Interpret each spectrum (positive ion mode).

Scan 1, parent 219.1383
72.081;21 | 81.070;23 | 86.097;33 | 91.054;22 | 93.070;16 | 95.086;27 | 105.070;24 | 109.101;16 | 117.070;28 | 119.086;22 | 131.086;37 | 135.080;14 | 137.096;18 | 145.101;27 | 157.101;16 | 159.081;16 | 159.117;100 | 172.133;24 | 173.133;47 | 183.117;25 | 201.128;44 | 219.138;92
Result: Mass differences fit H2O to 201.128, 2 H2O to 183.117, CH2O2 to 173.133, C2H4O2 to 159.117. Low-mass fragments fit 173.133 C13H17+, 159.117 C12H15+, 157.101 C12H13+, 145.101 C11H13+, 131.086 C10H11+, 119.086 C9H11+, 117.070 C9H9+, 109.101 C8H13+, 105.070 C8H9+, 95.086 C7H11+, 93.070 C7H9+, 91.054 C7H7+, 86.097 C5H12N+, 81.070 C6H9+, 72.081 C4H10N+. Often a marker: 91.054 (benzyl or tropylium), 86.097 (leucine or isoleucine immonium); isomers are possible. Eluted at 2.6 min.

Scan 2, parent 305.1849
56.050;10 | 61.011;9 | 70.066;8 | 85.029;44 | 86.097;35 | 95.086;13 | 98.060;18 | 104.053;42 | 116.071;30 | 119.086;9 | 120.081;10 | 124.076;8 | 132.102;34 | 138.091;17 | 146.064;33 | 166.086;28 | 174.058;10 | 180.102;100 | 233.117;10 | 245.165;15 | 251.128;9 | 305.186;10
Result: Composition C17H25N2O3+; not identified further. A better scan would help confirm this. Eluted at 2.6 min.
Annotated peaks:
  56.050 C3H6N+
  70.066 C4H8N+
  85.029 C4H5O2+
  86.097 C5H12N+
  95.086 C7H11+
  98.060 C5H8NO+
  116.071 C5H10NO2+
  119.086 C9H11+
  120.081 C8H10N+
  124.076 C7H10NO+
  132.102 C6H14NO2+
  138.091 C8H12NO+
  166.086 C9H12NO2+
  180.102 C10H14NO2+
  233.117 C14H17O3+
  245.165 C15H21N2O+
  305.186 C17H25N2O3+ (precursor)

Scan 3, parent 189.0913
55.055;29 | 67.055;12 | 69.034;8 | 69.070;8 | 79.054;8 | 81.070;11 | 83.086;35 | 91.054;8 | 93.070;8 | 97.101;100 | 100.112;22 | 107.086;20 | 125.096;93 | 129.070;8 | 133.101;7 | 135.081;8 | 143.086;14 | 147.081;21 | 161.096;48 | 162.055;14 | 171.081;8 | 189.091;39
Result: Composition C12H13O2+; not identified further. Eluted at 2.7 min.

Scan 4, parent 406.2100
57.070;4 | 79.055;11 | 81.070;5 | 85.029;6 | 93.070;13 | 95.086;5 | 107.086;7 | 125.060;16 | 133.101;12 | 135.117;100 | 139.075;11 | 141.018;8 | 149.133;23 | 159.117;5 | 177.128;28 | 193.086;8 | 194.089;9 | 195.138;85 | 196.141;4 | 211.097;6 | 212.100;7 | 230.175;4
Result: Ion formula probably C18H32NO9+. A better scan would help confirm this. Eluted at 2.8 min.
Annotated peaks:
  57.070 C4H9+
  79.055 C6H7+
  81.070 C6H9+
  85.029 C4H5O2+
  93.070 C7H9+
  95.086 C7H11+
  107.086 C8H11+
  125.060 C7H9O2+
  133.101 C10H13+
  135.117 C10H15+
  139.075 C8H11O2+
  141.018 C6H5O4+
  149.133 C11H17+
  159.117 C12H15+
  177.128 C12H17O+
  193.086 C11H13O3+
  195.138 C12H19O2+
  211.097 C11H15O4+
  230.175 C12H24NO3+

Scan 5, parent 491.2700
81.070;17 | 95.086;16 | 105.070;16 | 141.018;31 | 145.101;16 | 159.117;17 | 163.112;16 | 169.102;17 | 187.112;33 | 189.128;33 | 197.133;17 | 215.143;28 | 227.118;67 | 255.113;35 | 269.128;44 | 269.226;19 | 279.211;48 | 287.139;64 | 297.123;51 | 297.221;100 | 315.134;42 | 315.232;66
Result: Low-mass fragments fit 169.102 C13H13+, 159.117 C12H15+, 145.101 C11H13+, 105.070 C8H9+, 95.086 C7H11+, 81.070 C6H9+. Eluted at 2.9 min.

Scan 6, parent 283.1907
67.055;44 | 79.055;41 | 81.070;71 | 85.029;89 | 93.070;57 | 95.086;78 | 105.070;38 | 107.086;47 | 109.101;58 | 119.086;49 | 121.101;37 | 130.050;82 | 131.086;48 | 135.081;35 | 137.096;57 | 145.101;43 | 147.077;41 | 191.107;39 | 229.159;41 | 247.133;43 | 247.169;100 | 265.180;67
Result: Mass differences fit H2O to 265.180, 2 H2O to 247.169, 3 H2O to 229.159. Low-mass fragments fit 137.096 C9H13O+, 135.081 C9H11O+, 121.101 C9H13+, 119.086 C9H11+, 109.101 C8H13+, 107.086 C8H11+, 105.070 C8H9+, 95.086 C7H11+, 93.070 C7H9+, 85.029 C4H5O2+, 81.070 C6H9+, 79.055 C6H7+, 67.055 C5H7+. Eluted at 3.0 min.

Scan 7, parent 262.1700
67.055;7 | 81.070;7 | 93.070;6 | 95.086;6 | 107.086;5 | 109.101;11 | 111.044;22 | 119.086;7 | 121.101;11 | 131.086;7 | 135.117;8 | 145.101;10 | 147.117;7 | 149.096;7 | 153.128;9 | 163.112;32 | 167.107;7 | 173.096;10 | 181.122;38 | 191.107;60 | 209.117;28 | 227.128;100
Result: Low-mass fragments fit 109.101 C8H13+, 95.086 C7H11+, 81.070 C6H9+, 67.055 C5H7+. Eluted at 3.0 min.

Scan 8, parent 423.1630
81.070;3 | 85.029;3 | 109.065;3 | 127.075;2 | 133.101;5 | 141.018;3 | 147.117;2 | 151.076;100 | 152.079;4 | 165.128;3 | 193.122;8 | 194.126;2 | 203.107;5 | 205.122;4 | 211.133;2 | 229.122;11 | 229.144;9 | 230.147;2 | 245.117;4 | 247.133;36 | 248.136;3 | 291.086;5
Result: Ion formula probably C21H27O9+. A better scan would help confirm this. Eluted at 3.1 min.
Annotated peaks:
  133.101 C10H13+
  151.076 C9H11O2+
  193.122 C12H17O2+
  203.107 C13H15O2+
  205.122 C13H17O2+
  229.122 C15H17O2+
  229.144 C12H21O4+
  245.117 C15H17O3+
  247.133 C15H19O3+
  291.086 C15H15O6+

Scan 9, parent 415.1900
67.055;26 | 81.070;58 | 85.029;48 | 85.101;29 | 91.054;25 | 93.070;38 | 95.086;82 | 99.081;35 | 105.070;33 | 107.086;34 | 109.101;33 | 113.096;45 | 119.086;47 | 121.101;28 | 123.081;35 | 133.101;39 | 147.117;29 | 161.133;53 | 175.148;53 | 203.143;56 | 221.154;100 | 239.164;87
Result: Tentative formulas, best first: C27H27O4+ (100% of fragment height). Assuming C27H27O4+: fragments: 203.143 C14H19O+, 175.148 C13H19+, 161.133 C12H17+, 147.117 C11H15+, 133.101 C10H13+, 123.081 C8H11O+, 121.101 C9H13+, 119.086 C9H11+, 113.096 C7H13O+, 109.101 C8H13+, 107.086 C8H11+, 105.070 C8H9+, 99.081 C6H11O+, 95.086 C7H11+, 93.070 C7H9+, 91.054 C7H7+, 85.101 C6H13+, 85.029 C4H5O2+, 81.070 C6H9+, 67.055 C5H7+. Eluted at 3.2 min.

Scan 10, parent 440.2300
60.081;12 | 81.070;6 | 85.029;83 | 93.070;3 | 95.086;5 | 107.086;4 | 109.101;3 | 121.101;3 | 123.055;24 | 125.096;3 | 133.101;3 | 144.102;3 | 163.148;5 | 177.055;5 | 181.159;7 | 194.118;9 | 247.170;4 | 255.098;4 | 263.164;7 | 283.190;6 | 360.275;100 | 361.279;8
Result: Mass differences fit SO3 to 360.275. Low-mass fragments fit 163.148 C12H19+, 85.029 C4H5O2+, 81.070 C6H9+, 60.081 C3H10N+. Often a marker: 85.029 (the acylcarnitine marker); isomers are possible. Tentative formulas, best first: C19H38NO8S+ (85% of fragment height). Eluted at 3.2 min.

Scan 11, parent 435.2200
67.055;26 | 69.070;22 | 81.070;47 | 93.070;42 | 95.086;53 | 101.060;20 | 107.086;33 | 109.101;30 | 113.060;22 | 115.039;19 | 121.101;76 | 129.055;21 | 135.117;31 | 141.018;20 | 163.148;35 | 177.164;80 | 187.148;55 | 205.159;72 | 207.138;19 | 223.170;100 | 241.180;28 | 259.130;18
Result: Tentative formulas, best first: C24H35O5S+ (100% of fragment height). If right, neutral C24H34O5S, [M+H]+. Assuming C24H35O5S+: assigned ions: 241.180 C14H25O3+, 223.170 C14H23O2+, 207.138 C13H19O2+, 205.159 C14H21O+, 187.148 C14H19+, 177.164 C13H21+, 163.148 C12H19+, 141.018 C6H5O4+, 135.117 C10H15+, 129.055 C6H9O3+, 121.101 C9H13+, 115.039 C5H7O3+, 113.060 C6H9O2+, 109.101 C8H13+, 107.086 C8H11+, 101.060 C5H9O2+, 95.086 C7H11+, 93.070 C7H9+, 81.070 C6H9+, 69.070 C5H9+, 67.055 C5H7+. Eluted at 3.4 min.

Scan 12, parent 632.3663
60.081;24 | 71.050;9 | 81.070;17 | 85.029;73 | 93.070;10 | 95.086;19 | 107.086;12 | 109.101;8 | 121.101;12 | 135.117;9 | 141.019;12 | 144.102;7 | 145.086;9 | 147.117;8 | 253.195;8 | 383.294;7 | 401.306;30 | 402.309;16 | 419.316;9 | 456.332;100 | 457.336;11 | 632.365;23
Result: Mass differences fit C6H8O6 to 456.332. Low-mass fragments fit 147.117 C11H15+, 145.086 C7H13O3+, 135.117 C10H15+, 121.101 C9H13+, 109.101 C8H13+, 107.086 C8H11+, 95.086 C7H11+, 93.070 C7H9+, 85.029 C4H5O2+, 81.070 C6H9+, 71.050 C4H7O+, 60.081 C3H10N+. Often a marker: 85.029 (the acylcarnitine marker); isomers are possible. Eluted at 3.5 min.

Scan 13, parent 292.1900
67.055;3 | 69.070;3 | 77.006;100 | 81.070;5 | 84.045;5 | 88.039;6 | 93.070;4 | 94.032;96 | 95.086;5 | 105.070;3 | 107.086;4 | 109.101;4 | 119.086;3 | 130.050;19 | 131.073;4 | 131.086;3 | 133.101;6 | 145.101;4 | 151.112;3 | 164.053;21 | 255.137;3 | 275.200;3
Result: Low-mass fragments fit 133.101 C10H13+, 130.050 C5H8NO3+, 88.039 C3H6NO2+, 84.045 C4H6NO+, 81.070 C6H9+. Eluted at 3.6 min.

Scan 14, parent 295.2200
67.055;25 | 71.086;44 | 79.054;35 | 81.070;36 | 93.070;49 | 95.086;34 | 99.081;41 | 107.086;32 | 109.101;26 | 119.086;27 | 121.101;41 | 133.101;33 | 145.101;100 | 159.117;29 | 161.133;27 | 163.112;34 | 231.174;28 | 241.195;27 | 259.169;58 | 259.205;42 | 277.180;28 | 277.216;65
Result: Low-mass fragments fit 161.133 C12H17+, 133.101 C10H13+, 121.101 C9H13+, 119.086 C9H11+, 109.101 C8H13+, 107.086 C8H11+, 95.086 C7H11+, 93.070 C7H9+, 81.070 C6H9+, 79.054 C6H7+, 71.086 C5H11+, 67.055 C5H7+. Eluted at 3.7 min.

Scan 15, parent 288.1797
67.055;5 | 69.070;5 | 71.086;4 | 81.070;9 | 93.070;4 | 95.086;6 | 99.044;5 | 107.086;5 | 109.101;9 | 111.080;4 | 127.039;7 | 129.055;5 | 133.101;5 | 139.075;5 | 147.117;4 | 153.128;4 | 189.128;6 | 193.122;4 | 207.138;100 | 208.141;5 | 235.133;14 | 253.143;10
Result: Ion formula probably C14H26NO5+. Eluted at 3.8 min.
Annotated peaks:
  67.055 C5H7+
  69.070 C5H9+
  71.086 C5H11+
  81.070 C6H9+
  93.070 C7H9+
  95.086 C7H11+
  99.044 C5H7O2+
  107.086 C8H11+
  109.101 C8H13+
  111.080 C7H11O+
  127.039 C6H7O3+
  129.055 C6H9O3+
  133.101 C10H13+
  139.075 C8H11O2+
  147.117 C11H15+
  153.128 C10H17O+
  189.128 C13H17O+
  193.122 C12H17O2+
  207.138 C13H19O2+
  235.133 C14H19O3+
  253.143 C14H21O4+

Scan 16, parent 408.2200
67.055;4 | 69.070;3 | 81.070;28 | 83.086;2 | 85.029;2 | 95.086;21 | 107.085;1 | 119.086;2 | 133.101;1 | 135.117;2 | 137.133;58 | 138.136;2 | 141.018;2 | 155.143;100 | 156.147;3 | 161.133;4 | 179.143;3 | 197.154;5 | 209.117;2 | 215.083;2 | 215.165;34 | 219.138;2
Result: Likely formula C18H30O9 ([M+NH4]+, ion C18H34NO9+). Eluted at 3.8 min.
Annotated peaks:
  67.055 C5H7+
  81.070 C6H9+
  95.086 C7H11+
  137.133 C10H17+
  155.143 C10H19O+
  197.154 C12H21O2+
  215.165 C12H23O3+

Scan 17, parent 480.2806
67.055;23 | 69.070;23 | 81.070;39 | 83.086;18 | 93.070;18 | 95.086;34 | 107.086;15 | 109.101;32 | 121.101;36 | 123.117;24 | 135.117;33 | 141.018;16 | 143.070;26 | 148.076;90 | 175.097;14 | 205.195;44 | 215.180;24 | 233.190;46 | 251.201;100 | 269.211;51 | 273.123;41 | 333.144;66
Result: Ion formula probably C22H42NO10+. Eluted at 3.9 min.
Annotated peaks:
  67.055 C5H7+
  69.070 C5H9+
  81.070 C6H9+
  83.086 C6H11+
  93.070 C7H9+
  95.086 C7H11+
  107.086 C8H11+
  109.101 C8H13+
  121.101 C9H13+
  123.117 C9H15+
  135.117 C10H15+
  141.018 C6H5O4+
  143.070 C7H11O3+
  175.097 C8H15O4+
  205.195 C15H25+
  215.180 C16H23+
  233.190 C16H25O+
  251.201 C16H27O2+
  269.211 C16H29O3+

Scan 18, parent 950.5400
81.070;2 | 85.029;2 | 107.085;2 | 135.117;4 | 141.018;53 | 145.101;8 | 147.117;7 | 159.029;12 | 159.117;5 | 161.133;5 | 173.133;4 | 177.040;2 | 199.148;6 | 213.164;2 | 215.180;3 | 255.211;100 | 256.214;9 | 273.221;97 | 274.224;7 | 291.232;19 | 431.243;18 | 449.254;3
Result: Low-mass fragments fit 159.117 C12H15+, 147.117 C11H15+, 145.101 C11H13+. Eluted at 4.0 min.

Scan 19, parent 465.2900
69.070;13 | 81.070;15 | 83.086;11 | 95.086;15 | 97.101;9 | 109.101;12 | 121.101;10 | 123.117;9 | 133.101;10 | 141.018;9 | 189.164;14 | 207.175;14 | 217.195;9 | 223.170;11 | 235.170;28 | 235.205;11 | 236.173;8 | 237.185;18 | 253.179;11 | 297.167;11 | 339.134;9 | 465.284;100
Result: Low-mass fragments fit 133.101 C10H13+, 123.117 C9H15+, 121.101 C9H13+, 109.101 C8H13+, 97.101 C7H13+, 95.086 C7H11+, 83.086 C6H11+, 81.070 C6H9+, 69.070 C5H9+. Eluted at 4.1 min.

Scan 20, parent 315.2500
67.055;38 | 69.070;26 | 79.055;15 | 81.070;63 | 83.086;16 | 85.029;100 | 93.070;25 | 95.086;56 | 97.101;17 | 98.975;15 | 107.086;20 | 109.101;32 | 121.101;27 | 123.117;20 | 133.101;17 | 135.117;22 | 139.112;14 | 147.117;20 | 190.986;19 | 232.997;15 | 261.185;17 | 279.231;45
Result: Low-mass fragments fit 109.101 C8H13+, 107.086 C8H11+, 97.101 C7H13+, 95.086 C7H11+, 93.070 C7H9+, 85.029 C4H5O2+, 83.086 C6H11+, 81.070 C6H9+, 79.055 C6H7+, 69.070 C5H9+, 67.055 C5H7+. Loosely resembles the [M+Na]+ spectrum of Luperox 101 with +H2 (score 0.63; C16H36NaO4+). Eluted at 4.2 min.

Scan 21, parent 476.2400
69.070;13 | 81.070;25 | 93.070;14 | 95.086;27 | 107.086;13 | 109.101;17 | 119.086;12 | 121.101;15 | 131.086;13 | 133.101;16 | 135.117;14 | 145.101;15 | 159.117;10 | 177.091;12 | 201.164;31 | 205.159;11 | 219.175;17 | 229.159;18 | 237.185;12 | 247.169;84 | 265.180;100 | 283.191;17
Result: Low-mass fragments fit 159.117 C12H15+, 145.101 C11H13+, 135.117 C10H15+, 133.101 C10H13+, 131.086 C10H11+, 121.101 C9H13+, 119.086 C9H11+, 109.101 C8H13+, 107.086 C8H11+, 95.086 C7H11+, 93.070 C7H9+, 81.070 C6H9+, 69.070 C5H9+. Tentative formulas, best first: C22H39NO8P+ (100% of fragment height); C24H34N3O7+ (100% of fragment height). Eluted at 4.2 min.

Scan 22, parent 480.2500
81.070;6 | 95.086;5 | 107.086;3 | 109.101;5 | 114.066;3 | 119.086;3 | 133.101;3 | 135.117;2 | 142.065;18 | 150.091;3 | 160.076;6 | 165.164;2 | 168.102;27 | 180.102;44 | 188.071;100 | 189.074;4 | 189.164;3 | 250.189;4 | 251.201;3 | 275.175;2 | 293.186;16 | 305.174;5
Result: Likely formula C27H33N3O5 ([M+H]+, ion C27H34N3O5+). Eluted at 4.2 min.
Annotated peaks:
  81.070 C6H9+
  95.086 C7H11+
  109.101 C8H13+
  142.065 C10H8N+
  160.076 C10H10NO+
  168.102 C9H14NO2+
  180.102 C10H14NO2+
  188.071 C11H10NO2+
  293.186 C16H25N2O3+

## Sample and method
Species: Homo sapiens
Acquired on: Q Exactive
Material: urine
Extract: methanol
Clinical group: healthy
Method: C18 positive ESI, Q Exactive
Study: Amerindians UrbanizationGradient
Keywords: feces, urine, skin, urban
